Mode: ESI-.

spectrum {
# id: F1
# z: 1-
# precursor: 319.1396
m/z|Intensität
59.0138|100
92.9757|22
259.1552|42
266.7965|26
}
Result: Best ion formula, uncertain: C14H23O8-. Confidence 0.87. The spectrum may be mixed. Eluted at 500 s. Energy setting: 30.

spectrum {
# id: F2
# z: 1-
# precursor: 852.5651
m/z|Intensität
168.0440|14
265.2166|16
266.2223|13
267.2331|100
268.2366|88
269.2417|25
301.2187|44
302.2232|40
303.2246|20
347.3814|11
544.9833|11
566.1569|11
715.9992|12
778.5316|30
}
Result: Best ion formula, uncertain: C47H81NO10P-. The selected precursor is its M+2 isotope peak. Eluted at 491 s. Energy setting: 30.

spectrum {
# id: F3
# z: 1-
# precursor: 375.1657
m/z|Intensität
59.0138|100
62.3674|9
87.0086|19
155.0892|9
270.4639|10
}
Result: Best ion formula, uncertain: C17H27O9-. Confidence 0.90. Eluted at 558 s. Energy setting: 30.

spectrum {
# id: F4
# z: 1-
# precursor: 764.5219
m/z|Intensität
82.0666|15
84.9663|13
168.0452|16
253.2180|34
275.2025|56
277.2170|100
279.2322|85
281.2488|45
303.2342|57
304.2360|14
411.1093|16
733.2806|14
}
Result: Likely formula C43H76NO8P ([M-H]-, ion C43H75NO8P-). Likely class: Glycerophospholipids. Confidence 0.90. Eluted at 535 s. Energy setting: 30.
Structure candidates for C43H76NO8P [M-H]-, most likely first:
- CCC=CCC=CCC=CCC=CCCCCC(=O)OC(COC(=O)CCCCCCCCCC=CCCCCCC)COP(=O)(O)OCCN(C)C 0.23
- other 0.77

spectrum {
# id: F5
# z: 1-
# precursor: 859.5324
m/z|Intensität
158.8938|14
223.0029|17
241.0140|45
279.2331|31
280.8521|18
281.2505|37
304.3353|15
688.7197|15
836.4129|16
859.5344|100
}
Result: Likely formula C45H81O13P ([M-H]-, ion C45H80O13P-). Eluted at 530 s. Energy setting: 30.

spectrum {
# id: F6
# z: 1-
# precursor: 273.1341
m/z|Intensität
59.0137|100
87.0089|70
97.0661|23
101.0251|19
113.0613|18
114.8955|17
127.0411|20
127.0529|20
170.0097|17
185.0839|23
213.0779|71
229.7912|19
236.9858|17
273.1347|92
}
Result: Composition C13H21O6-; not identified further. A better scan would help confirm this. Confidence 0.98. Eluted at 551 s. Energy setting: 30.

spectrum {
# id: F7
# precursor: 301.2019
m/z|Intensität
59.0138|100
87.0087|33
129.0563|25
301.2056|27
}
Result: Best ion formula, uncertain: C16H29O5-. Confidence 0.85. The spectrum may be mixed. Eluted at 514 s. Energy setting: 30.

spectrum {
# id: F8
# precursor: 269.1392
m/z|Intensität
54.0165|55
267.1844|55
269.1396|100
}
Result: Best ion formula, uncertain: C14H21O5-. A better scan would help confirm this. The spectrum may be mixed. Eluted at 538 s. Energy setting: 30.

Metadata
Acquired on: Thermo Orbitrap ID-X Tribrid
Study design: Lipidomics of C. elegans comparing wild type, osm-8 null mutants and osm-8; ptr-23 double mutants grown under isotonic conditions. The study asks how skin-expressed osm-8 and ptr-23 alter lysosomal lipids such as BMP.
Run type: pooled QC
Method: negative mode lipidomics, C18
Sample: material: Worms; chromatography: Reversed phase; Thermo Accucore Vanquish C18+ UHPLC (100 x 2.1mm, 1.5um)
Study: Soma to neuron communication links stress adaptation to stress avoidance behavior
